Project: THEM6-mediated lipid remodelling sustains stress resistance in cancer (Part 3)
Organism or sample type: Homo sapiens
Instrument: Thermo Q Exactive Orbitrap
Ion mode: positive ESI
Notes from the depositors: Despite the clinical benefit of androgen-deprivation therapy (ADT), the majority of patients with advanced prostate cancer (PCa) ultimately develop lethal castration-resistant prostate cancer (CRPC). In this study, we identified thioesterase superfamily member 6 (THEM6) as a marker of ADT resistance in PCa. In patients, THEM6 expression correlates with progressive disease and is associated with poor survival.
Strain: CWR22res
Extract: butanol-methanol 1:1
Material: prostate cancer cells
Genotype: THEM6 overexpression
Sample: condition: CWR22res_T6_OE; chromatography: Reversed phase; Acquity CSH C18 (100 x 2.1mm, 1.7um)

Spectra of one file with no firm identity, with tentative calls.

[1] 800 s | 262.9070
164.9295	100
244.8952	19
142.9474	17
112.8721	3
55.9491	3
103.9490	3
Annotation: Reads as inorganic or metal-containing ion.

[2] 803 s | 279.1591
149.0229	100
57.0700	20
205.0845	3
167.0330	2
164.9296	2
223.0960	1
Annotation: [M+H]+ of C16H22O4; a weak lead is Dibutyl phthalate, CCCCOC(=O)c1ccccc1C(=O)OCCCC or something close to it. Class: Benzene and substituted derivatives.
Peaks:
  149.0229 C8H5O3+
  57.0700 C4H9+
Ranked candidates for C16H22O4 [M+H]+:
  0.55 Dibutyl phthalate, CCCCOC(=O)c1ccccc1C(=O)OCCCC
  0.11 Diisobutyl phthalate, CC(C)COC(=O)c1ccccc1C(=O)OCC(C)C
  0.34 not listed

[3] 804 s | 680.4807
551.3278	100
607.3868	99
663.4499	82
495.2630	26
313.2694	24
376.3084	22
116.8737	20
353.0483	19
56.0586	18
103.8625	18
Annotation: Best ion formula, uncertain: C42H67NO4P+. Class: Organic phosphoric acids and derivatives.
Peaks:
  663.4499 C42H64O4P+ (loss of NH3)
  607.3868 C38H56O4P+ (loss of C4H11N)
  551.3278 C34H48O4P+
  495.2630 C30H40O4P+
Ranked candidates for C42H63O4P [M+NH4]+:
  0.30 Tris(2,4-di-tert-butylphenyl)phosphate, CC(C)(C)c1ccc(OP(=O)(Oc2ccc(C(C)(C)C)cc2C(C)(C)C)Oc2ccc(C(C)(C)C)cc2C(C)(C)C)c(C(C)(C)C)c1
  0.70 not listed

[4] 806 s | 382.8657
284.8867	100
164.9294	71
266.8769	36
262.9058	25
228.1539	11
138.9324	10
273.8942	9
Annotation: Reads as inorganic or metal-containing ion.

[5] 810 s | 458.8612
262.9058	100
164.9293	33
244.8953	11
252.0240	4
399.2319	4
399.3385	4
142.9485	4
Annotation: Ranked ion formulas (unconfirmed): C11H6BrCl2N2O9+ 0.09. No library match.

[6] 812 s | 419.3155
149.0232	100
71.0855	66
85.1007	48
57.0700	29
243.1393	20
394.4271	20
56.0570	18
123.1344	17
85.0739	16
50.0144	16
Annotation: Ranked ion formulas (unconfirmed): C26H43O4+ 0.70. Top candidate: [M+H]+ of C26H42O4. If C26H43O4+: fragment formulas: 149.0232 C8H5O3+, 85.1007 C6H13+, 71.0855 C5H11+, 57.0700 C4H9+. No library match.

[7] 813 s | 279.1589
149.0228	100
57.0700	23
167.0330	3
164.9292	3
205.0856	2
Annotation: [M+H]+ of C16H22O4; a weak lead is Dibutyl phthalate, CCCCOC(=O)c1ccccc1C(=O)OCCCC or something close to it. Class: Benzene and substituted derivatives.
Peaks:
  149.0228 C8H5O3+
  57.0700 C4H9+
Ranked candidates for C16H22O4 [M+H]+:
  0.52 Dibutyl phthalate, CCCCOC(=O)c1ccccc1C(=O)OCCCC
  0.15 Diisobutyl phthalate, CC(C)COC(=O)c1ccccc1C(=O)OCC(C)C
  0.33 not listed

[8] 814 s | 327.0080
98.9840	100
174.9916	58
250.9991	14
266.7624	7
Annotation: Best ion formula, uncertain: C9H19Cl3O4P+.

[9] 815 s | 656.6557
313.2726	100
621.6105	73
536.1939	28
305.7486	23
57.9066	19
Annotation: Best ion formula, uncertain: C41H86NO4+.

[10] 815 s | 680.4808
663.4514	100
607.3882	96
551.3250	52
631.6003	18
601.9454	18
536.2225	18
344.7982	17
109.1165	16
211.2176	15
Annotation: Tentatively Tris(2,4-di-tert-butylphenyl)phosphate, CC(C)(C)c1ccc(OP(=O)(Oc2ccc(C(C)(C)C)cc2C(C)(C)C)Oc2ccc(C(C)(C)C)cc2C(C)(C)C)c(C(C)(C)C)c1 (C42H63O4P, [M+NH4]+).
Peaks:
  663.4514 C42H64O4P+ (loss of NH3)
  607.3882 C38H56O4P+ (loss of C4H11N)
  551.3250 C34H48O4P+
Ranked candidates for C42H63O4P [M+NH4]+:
  0.61 Tris(2,4-di-tert-butylphenyl)phosphate, CC(C)(C)c1ccc(OP(=O)(Oc2ccc(C(C)(C)C)cc2C(C)(C)C)Oc2ccc(C(C)(C)C)cc2C(C)(C)C)c(C(C)(C)C)c1
  0.39 not listed

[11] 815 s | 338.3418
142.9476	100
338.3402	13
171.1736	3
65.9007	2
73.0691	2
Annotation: Best ion formula, uncertain: C22H44NO+. Some main peaks are unassigned, so the spectrum may be mixed.

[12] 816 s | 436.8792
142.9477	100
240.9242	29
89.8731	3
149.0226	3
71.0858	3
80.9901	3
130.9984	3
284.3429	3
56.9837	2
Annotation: Likely salt cluster ion: C4H11O12P2Na2K2+.

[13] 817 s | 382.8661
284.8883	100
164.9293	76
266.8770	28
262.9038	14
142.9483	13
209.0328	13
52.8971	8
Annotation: Reads as inorganic or metal-containing ion.

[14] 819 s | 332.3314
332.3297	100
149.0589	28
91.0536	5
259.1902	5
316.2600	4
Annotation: Best ion formula, uncertain: C23H42N+.

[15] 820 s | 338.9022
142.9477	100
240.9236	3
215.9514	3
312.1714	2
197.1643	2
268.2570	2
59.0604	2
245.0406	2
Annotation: Likely salt cluster ion: C4H8O8PNa2K2+.

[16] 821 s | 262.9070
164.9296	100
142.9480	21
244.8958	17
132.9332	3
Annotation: Reads as inorganic or metal-containing ion.

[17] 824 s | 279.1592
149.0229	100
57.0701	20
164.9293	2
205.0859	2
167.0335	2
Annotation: [M+H]+ of C16H22O4; a weak lead is Dibutyl phthalate, CCCCOC(=O)c1ccccc1C(=O)OCCCC or something close to it. Class: Benzene and substituted derivatives.
Peaks:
  149.0229 C8H5O3+
  57.0701 C4H9+
Ranked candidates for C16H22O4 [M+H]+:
  0.52 Dibutyl phthalate, CCCCOC(=O)c1ccccc1C(=O)OCCCC
  0.15 Diisobutyl phthalate, CC(C)COC(=O)c1ccccc1C(=O)OCC(C)C
  0.33 not listed

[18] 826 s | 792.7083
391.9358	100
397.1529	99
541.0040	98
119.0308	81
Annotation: Best ion formula, uncertain: C49H94NO6+. Some main peaks are unassigned, so the spectrum may be mixed.

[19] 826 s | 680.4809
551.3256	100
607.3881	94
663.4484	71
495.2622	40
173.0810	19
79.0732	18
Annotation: [M+NH4]+ of C42H63O4P, probably Tris(2,4-di-tert-butylphenyl)phosphate, CC(C)(C)c1ccc(OP(=O)(Oc2ccc(C(C)(C)C)cc2C(C)(C)C)Oc2ccc(C(C)(C)C)cc2C(C)(C)C)c(C(C)(C)C)c1. Class: Organic phosphoric acids and derivatives.
Peaks:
  663.4484 C42H64O4P+ (loss of NH3)
  607.3881 C38H56O4P+ (loss of C4H11N)
  551.3256 C34H48O4P+
  495.2622 C30H40O4P+
Ranked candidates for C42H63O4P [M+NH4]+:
  0.71 Tris(2,4-di-tert-butylphenyl)phosphate, CC(C)(C)c1ccc(OP(=O)(Oc2ccc(C(C)(C)C)cc2C(C)(C)C)Oc2ccc(C(C)(C)C)cc2C(C)(C)C)c(C(C)(C)C)c1
  0.04 tris(3,5-ditert-butylphenyl) phosphate, CC(C)(C)c1cc(OP(=O)(Oc2cc(C(C)(C)C)cc(C(C)(C)C)c2)Oc2cc(C(C)(C)C)cc(C(C)(C)C)c2)cc(C(C)(C)C)c1
  0.25 not listed

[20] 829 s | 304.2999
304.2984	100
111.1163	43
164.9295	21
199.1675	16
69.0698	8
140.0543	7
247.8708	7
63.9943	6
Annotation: Ion formula C21H38N+; adduct and structure open.

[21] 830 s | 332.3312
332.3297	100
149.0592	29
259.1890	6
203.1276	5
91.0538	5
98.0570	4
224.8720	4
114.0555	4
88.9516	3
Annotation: Best ion formula, uncertain: C23H42N+.

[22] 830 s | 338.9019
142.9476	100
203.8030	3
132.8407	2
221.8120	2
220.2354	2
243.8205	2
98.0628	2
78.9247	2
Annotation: Reads as inorganic or metal-containing ion.

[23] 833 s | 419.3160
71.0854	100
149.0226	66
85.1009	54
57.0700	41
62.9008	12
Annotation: Ranked ion formulas (unconfirmed): C26H43O4+ 0.86. Top candidate: [M+H]+ of C26H42O4. If C26H43O4+: assigned ions: 149.0226 C8H5O3+, 85.1009 C6H13+, 71.0854 C5H11+, 57.0700 C4H9+. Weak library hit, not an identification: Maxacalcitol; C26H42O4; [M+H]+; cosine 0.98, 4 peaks.

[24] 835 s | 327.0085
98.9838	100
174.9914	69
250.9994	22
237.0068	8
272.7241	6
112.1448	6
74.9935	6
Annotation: Best ion formula, uncertain: C9H19Cl3O4P+.
Ranked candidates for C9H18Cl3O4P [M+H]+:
  0.39 Tris(2-chloropropyl) phosphate, CC(Cl)COP(=O)(OCC(C)Cl)OCC(C)Cl
  0.17 Tris(1-chloro-2-propyl)phosphate, CC(CCl)OP(=O)(OC(C)CCl)OC(C)CCl
  0.06 bis(1-chloropropan-2-yl) 2-chloropropyl phosphate, CC(Cl)COP(=O)(OC(C)CCl)OC(C)CCl
  0.04 1-chloropropan-2-yl bis(2-chloropropyl) phosphate, CC(Cl)COP(=O)(OCC(C)Cl)OC(C)CCl
  0.04 Tris(3-chloropropyl) phosphate, O=P(OCCCCl)(OCCCCl)OCCCCl
  0.30 not listed

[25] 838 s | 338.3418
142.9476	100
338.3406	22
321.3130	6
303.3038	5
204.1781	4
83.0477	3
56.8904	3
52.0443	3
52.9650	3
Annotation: Best ion formula, uncertain: C22H44NO+. Some main peaks are unassigned, so the spectrum may be mixed.

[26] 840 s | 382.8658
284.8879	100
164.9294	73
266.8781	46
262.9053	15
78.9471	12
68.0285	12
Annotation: Reads as inorganic or metal-containing ion.

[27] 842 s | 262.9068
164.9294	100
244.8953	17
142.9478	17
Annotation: Reads as inorganic or metal-containing ion.

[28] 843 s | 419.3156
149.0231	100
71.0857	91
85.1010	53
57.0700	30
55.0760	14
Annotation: Ranked ion formulas (unconfirmed): C26H43O4+ 0.90. Top candidate: [M+H]+ of C26H42O4. If C26H43O4+: fragments: 149.0231 C8H5O3+, 85.1010 C6H13+, 71.0857 C5H11+, 57.0700 C4H9+. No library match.

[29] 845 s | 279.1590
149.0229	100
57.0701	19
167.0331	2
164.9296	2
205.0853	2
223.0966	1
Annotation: [M+H]+ of C16H22O4; a weak lead is Dibutyl phthalate, CCCCOC(=O)c1ccccc1C(=O)OCCCC or something close to it. Class: Benzene and substituted derivatives.
Peaks:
  149.0229 C8H5O3+
  57.0701 C4H9+
Ranked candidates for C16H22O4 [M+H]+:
  0.55 Dibutyl phthalate, CCCCOC(=O)c1ccccc1C(=O)OCCCC
  0.11 Diisobutyl phthalate, CC(C)COC(=O)c1ccccc1C(=O)OCC(C)C
  0.34 not listed

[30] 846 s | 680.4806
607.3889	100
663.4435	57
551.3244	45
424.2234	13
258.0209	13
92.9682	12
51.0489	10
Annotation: Tentatively Tris(2,4-di-tert-butylphenyl)phosphate, CC(C)(C)c1ccc(OP(=O)(Oc2ccc(C(C)(C)C)cc2C(C)(C)C)Oc2ccc(C(C)(C)C)cc2C(C)(C)C)c(C(C)(C)C)c1 (C42H63O4P, [M+NH4]+).
Peaks:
  607.3889 C38H56O4P+ (loss of C4H11N)
  551.3244 C34H48O4P+
Ranked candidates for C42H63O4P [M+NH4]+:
  0.62 Tris(2,4-di-tert-butylphenyl)phosphate, CC(C)(C)c1ccc(OP(=O)(Oc2ccc(C(C)(C)C)cc2C(C)(C)C)Oc2ccc(C(C)(C)C)cc2C(C)(C)C)c(C(C)(C)C)c1
  0.38 not listed

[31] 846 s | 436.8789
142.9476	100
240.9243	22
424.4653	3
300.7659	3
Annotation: Reads as inorganic or metal-containing ion.

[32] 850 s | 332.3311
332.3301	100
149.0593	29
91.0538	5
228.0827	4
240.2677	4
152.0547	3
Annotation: Ion formula C23H42N+; adduct and structure open.

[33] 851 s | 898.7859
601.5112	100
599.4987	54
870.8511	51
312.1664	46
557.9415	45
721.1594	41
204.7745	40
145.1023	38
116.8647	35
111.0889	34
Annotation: Ion formula C57H104NO6+; adduct and structure open. Some main peaks are unassigned, so the spectrum may be mixed.

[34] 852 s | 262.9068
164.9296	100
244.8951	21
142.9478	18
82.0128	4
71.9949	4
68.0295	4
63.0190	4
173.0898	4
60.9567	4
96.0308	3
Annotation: Reads as inorganic or metal-containing ion.
